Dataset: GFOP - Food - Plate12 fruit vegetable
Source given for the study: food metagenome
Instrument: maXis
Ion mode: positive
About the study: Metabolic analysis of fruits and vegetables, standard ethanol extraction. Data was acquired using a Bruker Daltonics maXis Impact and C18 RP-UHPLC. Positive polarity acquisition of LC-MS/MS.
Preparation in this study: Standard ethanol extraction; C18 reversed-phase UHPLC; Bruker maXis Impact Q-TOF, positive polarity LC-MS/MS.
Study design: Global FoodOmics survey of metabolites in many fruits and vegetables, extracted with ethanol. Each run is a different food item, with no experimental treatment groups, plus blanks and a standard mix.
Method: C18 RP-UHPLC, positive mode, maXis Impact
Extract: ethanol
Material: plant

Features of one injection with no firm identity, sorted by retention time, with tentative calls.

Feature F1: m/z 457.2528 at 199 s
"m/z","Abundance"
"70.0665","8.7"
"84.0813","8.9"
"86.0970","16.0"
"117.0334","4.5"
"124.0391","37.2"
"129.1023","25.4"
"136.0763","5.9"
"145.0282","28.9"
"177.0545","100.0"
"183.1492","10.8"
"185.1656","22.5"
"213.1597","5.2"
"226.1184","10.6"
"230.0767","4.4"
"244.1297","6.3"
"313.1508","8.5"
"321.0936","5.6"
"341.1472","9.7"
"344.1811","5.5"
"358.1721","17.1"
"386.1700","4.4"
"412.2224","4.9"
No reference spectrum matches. No formula scored well. Low-mass fragments fit 136.0763 C8H10NO+, 86.0970 C5H12N+, 84.0813 C5H10N+. Often a marker: 86.0970 (leucine or isoleucine immonium); isomers are possible.

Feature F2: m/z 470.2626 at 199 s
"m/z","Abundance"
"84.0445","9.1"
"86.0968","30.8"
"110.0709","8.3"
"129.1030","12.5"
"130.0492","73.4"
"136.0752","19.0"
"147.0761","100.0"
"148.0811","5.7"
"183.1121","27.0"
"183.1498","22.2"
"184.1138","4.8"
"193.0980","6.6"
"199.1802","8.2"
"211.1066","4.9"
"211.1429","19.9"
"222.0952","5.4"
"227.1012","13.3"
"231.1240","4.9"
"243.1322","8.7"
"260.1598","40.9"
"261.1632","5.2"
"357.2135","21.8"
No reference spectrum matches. No formula scored well. Low-mass fragments fit 147.0761 C5H11N2O3+, 110.0709 C5H8N3+, 86.0968 C5H12N+, 84.0445 C4H6NO+. Often a marker: 86.0968 (leucine or isoleucine immonium); isomers are possible.

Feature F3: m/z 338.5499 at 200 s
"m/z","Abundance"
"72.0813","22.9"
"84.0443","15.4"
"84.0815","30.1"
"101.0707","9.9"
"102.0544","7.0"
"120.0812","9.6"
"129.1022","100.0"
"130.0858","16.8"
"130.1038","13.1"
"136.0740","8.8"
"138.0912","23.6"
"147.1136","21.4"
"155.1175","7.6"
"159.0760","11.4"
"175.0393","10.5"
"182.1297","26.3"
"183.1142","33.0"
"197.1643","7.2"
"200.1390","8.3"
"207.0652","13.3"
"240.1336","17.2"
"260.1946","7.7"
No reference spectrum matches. No formula scored well. Low-mass fragments fit 138.0912 C8H12NO+, 102.0544 C4H8NO2+, 101.0707 C4H9N2O+, 84.0815 C5H10N+, 84.0443 C4H6NO+, 72.0813 C4H10N+. Often a marker: 84.0815 (lysine or pipecolate immonium), 84.0443 (glutamate or glutamine fragment); isomers are possible.

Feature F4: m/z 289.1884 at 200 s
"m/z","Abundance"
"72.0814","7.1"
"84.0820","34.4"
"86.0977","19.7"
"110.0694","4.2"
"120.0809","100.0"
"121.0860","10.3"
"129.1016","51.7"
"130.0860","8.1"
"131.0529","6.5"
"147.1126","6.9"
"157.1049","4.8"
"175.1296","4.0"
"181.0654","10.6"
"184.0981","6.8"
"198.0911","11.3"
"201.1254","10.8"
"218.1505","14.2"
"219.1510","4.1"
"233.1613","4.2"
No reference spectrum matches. No formula scored well. Low-mass fragments fit 147.1126 C6H15N2O2+, 72.0814 C4H10N+.

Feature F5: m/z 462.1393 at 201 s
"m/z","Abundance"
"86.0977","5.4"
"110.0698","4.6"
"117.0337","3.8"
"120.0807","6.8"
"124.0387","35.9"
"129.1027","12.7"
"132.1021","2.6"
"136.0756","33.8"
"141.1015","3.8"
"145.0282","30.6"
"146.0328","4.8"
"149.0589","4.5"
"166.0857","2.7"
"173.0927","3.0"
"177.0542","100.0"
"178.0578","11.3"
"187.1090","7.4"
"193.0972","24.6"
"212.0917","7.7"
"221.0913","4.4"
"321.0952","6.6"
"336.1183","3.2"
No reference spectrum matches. No formula scored well.

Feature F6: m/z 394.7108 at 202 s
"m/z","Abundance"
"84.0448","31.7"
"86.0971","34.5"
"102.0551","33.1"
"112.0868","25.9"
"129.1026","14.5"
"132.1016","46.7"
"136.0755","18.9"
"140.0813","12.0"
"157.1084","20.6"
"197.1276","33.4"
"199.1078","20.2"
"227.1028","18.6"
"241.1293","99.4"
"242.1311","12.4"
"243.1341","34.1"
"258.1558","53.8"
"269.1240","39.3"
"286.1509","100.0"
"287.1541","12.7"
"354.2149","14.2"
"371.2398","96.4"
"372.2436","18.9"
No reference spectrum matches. No formula scored well. Low-mass fragments fit 157.1084 C6H13N4O+, 140.0813 C6H10N3O+, 112.0868 C5H10N3+, 102.0551 C4H8NO2+, 86.0971 C5H12N+, 84.0448 C4H6NO+. Often a marker: 86.0971 (leucine or isoleucine immonium), 84.0448 (glutamate or glutamine fragment); isomers are possible.

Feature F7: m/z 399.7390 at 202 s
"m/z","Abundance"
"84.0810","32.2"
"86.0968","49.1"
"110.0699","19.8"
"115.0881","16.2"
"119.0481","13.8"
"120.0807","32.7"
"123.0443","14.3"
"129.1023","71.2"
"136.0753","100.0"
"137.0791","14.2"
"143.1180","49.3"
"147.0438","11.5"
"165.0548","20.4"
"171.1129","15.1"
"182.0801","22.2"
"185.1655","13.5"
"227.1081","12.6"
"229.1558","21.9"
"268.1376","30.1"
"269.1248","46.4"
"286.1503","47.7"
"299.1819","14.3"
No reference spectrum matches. No formula scored well. Low-mass fragments fit 171.1129 C8H15N2O2+, 143.1180 C7H15N2O+, 123.0443 C7H7O2+, 86.0968 C5H12N+, 84.0810 C5H10N+. Often a marker: 86.0968 (leucine or isoleucine immonium), 84.0810 (lysine or pipecolate immonium); isomers are possible.

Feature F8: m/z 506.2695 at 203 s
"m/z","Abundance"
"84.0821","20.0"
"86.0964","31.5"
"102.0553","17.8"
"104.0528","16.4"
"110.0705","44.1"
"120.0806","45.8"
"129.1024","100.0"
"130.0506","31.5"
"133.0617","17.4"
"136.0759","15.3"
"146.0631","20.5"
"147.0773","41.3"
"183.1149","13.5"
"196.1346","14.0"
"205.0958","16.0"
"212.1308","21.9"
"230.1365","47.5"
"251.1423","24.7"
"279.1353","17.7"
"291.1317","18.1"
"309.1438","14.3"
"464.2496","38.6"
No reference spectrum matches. No formula scored well. Low-mass fragments fit 136.0759 C8H10NO+, 130.0506 C5H8NO3+, 102.0553 C4H8NO2+, 86.0964 C5H12N+. Often a marker: 136.0759 (tyrosine immonium), 86.0964 (leucine or isoleucine immonium); isomers are possible.

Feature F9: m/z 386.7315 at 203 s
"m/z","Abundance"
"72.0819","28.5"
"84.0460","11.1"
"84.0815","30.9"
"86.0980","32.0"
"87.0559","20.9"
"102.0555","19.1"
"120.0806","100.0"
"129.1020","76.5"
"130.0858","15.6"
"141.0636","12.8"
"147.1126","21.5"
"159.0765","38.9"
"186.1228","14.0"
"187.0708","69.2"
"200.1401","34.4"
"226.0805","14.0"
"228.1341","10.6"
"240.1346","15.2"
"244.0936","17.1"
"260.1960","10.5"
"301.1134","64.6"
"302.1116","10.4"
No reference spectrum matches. No formula scored well. Low-mass fragments fit 159.0765 C6H11N2O3+, 147.1126 C6H15N2O2+, 102.0555 C4H8NO2+, 87.0559 C3H7N2O+, 84.0815 C5H10N+. Often a marker: 84.0815 (lysine or pipecolate immonium); isomers are possible.

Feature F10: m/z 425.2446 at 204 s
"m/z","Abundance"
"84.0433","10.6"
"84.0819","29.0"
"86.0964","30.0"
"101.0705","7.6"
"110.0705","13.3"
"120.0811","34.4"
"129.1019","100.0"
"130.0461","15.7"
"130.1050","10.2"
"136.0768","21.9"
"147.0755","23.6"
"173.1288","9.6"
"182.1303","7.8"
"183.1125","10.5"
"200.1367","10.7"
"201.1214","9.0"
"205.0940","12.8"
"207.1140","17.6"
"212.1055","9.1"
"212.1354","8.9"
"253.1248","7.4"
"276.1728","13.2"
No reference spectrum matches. No formula scored well. Low-mass fragments fit 173.1288 C8H17N2O2+, 101.0705 C4H9N2O+, 86.0964 C5H12N+. Often a marker: 86.0964 (leucine or isoleucine immonium); isomers are possible.

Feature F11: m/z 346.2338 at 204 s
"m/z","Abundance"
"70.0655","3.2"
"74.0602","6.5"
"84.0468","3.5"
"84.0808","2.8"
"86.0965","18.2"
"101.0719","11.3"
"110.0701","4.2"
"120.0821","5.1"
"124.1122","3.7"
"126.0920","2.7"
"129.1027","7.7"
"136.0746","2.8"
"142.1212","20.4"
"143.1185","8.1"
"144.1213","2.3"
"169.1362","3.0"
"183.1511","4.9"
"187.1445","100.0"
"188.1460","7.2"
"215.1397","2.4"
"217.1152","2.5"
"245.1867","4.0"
[M+H]+ of C16H31N3O5; a weak lead is Thr-Leu-Ile, CCC(C)C(NC(=O)C(CC(C)C)NC(=O)C(N)C(C)O)C(=O)O or something close to it. Likely class: Polypeptides.
Assigned peaks: m/z 74.0602 C3H8NO+ | m/z 86.0965 C5H12N+ | m/z 101.0719 C4H9N2O+ | m/z 143.1185 C7H15N2O+ | m/z 187.1445 C9H19N2O2+
Structure candidates for C16H31N3O5 [M+H]+, most likely first: 10% Thr-Ile-Leu, CCC(C)C(NC(=O)C(N)C(C)O)C(=O)NC(CC(C)C)C(=O)O | 8% Thr-Ile-Ile, CCC(C)C(NC(=O)C(NC(=O)C(N)C(C)O)C(C)CC)C(=O)O | 5% Thr-Leu-Ile, CCC(C)C(NC(=O)C(CC(C)C)NC(=O)C(N)C(C)O)C(=O)O | 4% Thr-Leu-Leu, CC(C)CC(NC(=O)C(CC(C)C)NC(=O)C(N)C(C)O)C(=O)O | 73% other

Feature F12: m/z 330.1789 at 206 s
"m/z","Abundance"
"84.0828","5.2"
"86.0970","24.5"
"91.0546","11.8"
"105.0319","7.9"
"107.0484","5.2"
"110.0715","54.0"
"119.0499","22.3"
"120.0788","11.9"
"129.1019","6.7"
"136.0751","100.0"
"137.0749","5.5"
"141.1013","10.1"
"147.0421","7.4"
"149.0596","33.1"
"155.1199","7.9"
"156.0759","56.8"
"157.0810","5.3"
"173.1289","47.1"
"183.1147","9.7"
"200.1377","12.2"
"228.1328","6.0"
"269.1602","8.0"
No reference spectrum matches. No formula scored well. Low-mass fragments fit 173.1289 C8H17N2O2+, 110.0715 C5H8N3+, 91.0546 C7H7+, 86.0970 C5H12N+. Often a marker: 110.0715 (histidine immonium), 86.0970 (leucine or isoleucine immonium); isomers are possible.

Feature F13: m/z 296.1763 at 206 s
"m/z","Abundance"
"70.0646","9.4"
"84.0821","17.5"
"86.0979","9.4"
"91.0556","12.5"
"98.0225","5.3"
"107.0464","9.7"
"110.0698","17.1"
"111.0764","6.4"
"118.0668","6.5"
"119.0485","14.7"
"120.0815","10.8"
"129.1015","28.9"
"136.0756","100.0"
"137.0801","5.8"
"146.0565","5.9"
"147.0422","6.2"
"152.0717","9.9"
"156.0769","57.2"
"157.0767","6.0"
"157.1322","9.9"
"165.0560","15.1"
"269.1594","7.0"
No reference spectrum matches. No formula scored well. Low-mass fragments fit 157.0767 C10H9N2+, 136.0756 C8H10NO+, 70.0646 C4H8N+. Often a marker: 136.0756 (tyrosine immonium); isomers are possible.

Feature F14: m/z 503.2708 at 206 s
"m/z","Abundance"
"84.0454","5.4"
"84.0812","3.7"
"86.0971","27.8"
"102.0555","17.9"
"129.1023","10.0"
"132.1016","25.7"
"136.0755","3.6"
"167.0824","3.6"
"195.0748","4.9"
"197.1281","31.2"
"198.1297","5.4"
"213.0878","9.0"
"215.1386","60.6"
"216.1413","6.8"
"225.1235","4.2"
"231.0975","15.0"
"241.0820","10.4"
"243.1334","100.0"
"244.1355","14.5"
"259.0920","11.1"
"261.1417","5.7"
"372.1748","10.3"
[M+H]+ of C22H38N4O9; a weak lead is CC(C)CC(N)C(=O)NC(CCC(=O)O)C(=O)NC(CCC(=O)O)C(=O)NC(CC(C)C)C(=O)O or something close to it. Likely class: Polypeptides.
Assigned peaks: m/z 84.0454 C4H6NO+ | m/z 86.0971 C5H12N+ | m/z 102.0555 C4H8NO2+ | m/z 132.1016 C6H14NO2+ | m/z 197.1281 C10H17N2O2+ | m/z 213.0878 C9H13N2O4+ | m/z 215.1386 C10H19N2O3+ | m/z 225.1235 C11H17N2O3+ | m/z 231.0975 C9H15N2O5+ | m/z 241.0820 C10H13N2O5+ | m/z 243.1334 C11H19N2O4+ | m/z 259.0920 C10H15N2O6+
Structure candidates for C22H38N4O9 [M+H]+, most likely first: 34% CC(C)CC(N)C(=O)NC(CCC(=O)O)C(=O)NC(CCC(=O)O)C(=O)NC(CC(C)C)C(=O)O | 66% other

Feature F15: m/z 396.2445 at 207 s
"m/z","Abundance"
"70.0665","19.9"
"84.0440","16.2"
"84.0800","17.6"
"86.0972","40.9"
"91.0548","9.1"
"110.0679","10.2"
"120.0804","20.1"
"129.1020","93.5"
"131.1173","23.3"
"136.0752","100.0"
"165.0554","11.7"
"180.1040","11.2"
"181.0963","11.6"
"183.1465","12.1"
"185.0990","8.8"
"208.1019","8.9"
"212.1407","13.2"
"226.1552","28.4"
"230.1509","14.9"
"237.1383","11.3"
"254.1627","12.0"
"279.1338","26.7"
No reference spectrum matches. No formula scored well. Low-mass fragments fit 91.0548 C7H7+, 86.0972 C5H12N+, 84.0440 C4H6NO+. Often a marker: 86.0972 (leucine or isoleucine immonium), 84.0440 (glutamate or glutamine fragment); isomers are possible.
